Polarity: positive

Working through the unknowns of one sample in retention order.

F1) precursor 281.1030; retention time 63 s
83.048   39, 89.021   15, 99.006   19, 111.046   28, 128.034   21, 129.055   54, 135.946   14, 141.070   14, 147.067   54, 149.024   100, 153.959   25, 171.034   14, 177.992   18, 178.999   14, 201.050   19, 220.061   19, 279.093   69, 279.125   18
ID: Small ions: 111.046 C6H7O2+. No confident formula. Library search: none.

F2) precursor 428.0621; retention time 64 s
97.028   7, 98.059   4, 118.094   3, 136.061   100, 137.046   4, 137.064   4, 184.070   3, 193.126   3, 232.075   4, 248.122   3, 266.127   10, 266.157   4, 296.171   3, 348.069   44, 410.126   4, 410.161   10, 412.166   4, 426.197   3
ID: Formula candidates: C16H18N3O7S2+ (score 0.16, explains 70%). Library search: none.

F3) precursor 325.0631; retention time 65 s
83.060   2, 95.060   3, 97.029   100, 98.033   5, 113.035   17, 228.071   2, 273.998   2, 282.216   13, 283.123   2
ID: Formula candidates: C12H13N4O5S+ (score 0.15, explains 65%). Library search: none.

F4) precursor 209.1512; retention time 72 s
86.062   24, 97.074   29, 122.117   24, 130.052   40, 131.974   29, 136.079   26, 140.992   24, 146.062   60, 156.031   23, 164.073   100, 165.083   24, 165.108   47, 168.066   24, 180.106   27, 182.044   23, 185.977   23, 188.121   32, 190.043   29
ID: No confident formula. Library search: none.

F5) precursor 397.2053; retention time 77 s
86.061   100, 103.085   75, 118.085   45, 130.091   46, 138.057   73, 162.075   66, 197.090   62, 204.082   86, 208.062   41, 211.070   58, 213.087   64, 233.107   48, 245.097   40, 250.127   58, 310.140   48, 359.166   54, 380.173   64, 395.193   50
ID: Losses from the precursor: NH3 to 380.173. Small ions: 118.085 C5H12NO2+, 103.085 C4H11N2O+, 86.061 C4H8NO+. No confident formula. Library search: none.

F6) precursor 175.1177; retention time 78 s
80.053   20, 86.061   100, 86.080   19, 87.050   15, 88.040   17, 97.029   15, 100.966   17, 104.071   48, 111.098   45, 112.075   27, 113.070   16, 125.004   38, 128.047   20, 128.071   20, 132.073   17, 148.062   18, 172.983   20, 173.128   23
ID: Small ions: 104.071 C4H10NO2+, 88.040 C3H6NO2+. No confident formula. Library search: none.

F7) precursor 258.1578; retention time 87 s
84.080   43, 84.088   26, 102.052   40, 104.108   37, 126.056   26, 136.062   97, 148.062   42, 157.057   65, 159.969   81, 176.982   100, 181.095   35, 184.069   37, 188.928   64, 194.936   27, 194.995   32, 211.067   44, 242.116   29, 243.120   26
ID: Small ions: 104.108 C5H14NO+, 84.080 C5H10N+. Commonly read as 104.108 (choline), 84.080 (lysine or pipecolate immonium), though other structures fit. No confident formula. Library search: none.

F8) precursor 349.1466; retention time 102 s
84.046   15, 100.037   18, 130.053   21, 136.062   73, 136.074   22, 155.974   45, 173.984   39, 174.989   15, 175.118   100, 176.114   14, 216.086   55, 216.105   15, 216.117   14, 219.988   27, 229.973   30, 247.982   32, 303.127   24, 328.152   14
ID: Small ions: 84.046 C4H6NO+. Commonly read as 84.046 (glutamate or glutamine fragment), though other structures fit. No confident formula. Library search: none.

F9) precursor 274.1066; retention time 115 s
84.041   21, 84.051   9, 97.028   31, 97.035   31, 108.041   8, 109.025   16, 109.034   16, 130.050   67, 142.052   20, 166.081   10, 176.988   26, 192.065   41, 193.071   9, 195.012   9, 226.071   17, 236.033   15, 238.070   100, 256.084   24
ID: No confident formula. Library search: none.

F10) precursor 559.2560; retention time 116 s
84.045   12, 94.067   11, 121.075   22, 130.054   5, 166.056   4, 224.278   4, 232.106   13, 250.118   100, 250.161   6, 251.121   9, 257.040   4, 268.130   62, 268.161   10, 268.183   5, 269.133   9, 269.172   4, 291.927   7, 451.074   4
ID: Small ions: 94.067 C6H8N+, 84.045 C4H6NO+. No confident formula. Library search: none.

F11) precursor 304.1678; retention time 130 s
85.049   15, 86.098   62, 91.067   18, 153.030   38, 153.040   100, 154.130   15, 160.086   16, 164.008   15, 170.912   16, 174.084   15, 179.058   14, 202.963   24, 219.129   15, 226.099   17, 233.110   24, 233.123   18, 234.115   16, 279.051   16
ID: Small ions: 86.098 C5H12N+. Commonly read as 86.098 (leucine or isoleucine immonium), though other structures fit. No confident formula. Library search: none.

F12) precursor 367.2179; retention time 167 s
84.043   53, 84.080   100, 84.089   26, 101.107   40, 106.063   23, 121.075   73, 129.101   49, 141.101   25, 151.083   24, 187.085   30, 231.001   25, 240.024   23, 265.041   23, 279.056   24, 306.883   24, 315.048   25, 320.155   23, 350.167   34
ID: Small ions: 101.107 C5H13N2+, 84.080 C5H10N+. Commonly read as 84.080 (lysine or pipecolate immonium), though other structures fit. No confident formula. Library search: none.

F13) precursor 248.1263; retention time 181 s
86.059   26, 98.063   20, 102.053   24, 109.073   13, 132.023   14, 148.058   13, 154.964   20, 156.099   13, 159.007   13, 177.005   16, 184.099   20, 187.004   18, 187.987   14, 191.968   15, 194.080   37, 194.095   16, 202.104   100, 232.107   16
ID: Small ions: 102.053 C4H8NO2+, 86.059 C4H8NO+. No confident formula. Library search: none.

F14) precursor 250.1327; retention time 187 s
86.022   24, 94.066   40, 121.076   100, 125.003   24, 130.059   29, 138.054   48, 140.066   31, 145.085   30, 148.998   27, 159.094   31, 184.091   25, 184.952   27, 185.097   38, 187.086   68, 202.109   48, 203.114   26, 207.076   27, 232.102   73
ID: Small ions: 94.066 C6H8N+, 86.022 C3H4NO2+. No confident formula. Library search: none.

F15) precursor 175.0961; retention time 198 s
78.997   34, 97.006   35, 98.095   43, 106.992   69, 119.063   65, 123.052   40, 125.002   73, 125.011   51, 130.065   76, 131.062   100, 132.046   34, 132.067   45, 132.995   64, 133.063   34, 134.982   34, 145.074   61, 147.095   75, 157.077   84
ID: Small ions: 98.095 C6H12N+. No confident formula. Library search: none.

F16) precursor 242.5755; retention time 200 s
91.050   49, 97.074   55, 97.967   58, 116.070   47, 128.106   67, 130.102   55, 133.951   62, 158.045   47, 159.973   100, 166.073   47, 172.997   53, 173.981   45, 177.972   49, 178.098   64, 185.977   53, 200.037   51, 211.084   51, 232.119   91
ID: No confident formula. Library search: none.

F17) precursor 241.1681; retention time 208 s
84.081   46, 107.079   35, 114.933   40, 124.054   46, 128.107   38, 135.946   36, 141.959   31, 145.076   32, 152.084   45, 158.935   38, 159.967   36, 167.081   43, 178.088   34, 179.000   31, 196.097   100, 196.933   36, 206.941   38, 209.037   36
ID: Small ions: 84.081 C5H10N+. Commonly read as 84.081 (lysine or pipecolate immonium), though other structures fit. No confident formula. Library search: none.

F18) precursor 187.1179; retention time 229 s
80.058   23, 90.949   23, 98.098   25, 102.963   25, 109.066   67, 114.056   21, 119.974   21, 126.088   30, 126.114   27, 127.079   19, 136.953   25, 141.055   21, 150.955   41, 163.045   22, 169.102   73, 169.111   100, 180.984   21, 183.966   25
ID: No confident formula. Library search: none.

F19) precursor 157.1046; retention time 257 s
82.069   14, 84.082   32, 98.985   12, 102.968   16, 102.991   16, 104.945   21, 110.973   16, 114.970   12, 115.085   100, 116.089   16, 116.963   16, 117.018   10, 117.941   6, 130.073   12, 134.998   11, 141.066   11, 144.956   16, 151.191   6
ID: No confident formula. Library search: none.

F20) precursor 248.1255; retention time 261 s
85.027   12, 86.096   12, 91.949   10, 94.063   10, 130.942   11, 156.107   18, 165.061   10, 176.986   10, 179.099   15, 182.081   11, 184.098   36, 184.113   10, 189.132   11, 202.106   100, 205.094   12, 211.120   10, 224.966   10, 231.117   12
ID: Small ions: 86.096 C5H12N+. No confident formula. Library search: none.

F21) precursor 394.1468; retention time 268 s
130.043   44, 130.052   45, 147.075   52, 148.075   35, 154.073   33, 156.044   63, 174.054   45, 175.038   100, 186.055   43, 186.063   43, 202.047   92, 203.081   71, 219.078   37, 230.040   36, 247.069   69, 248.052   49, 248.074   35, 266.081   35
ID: Small ions: 147.075 C5H11N2O3+. Formula candidates: C18H24N3O5S+ (score 0.27, explains 100%). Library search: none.

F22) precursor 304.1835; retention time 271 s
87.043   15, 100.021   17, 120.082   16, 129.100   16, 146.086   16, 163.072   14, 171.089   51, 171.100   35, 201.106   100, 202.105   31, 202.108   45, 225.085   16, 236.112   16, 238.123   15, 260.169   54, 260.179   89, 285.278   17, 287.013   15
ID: Small ions: 87.043 C4H7O2+. No confident formula. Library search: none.

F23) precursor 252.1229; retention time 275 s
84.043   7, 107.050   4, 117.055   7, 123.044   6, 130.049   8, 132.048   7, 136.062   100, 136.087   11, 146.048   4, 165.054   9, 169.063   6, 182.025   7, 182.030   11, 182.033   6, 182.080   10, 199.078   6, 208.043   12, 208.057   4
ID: Formula candidates: C13H18NO4+ (score 0.25, explains 65%). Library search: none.

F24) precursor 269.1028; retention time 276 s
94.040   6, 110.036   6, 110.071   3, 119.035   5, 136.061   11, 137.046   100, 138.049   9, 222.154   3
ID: No confident formula. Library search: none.

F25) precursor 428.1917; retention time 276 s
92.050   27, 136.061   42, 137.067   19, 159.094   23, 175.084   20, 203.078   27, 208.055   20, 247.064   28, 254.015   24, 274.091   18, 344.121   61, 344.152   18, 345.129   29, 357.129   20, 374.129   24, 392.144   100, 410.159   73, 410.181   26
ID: Losses from the precursor: H2O to 410.181. No confident formula. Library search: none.
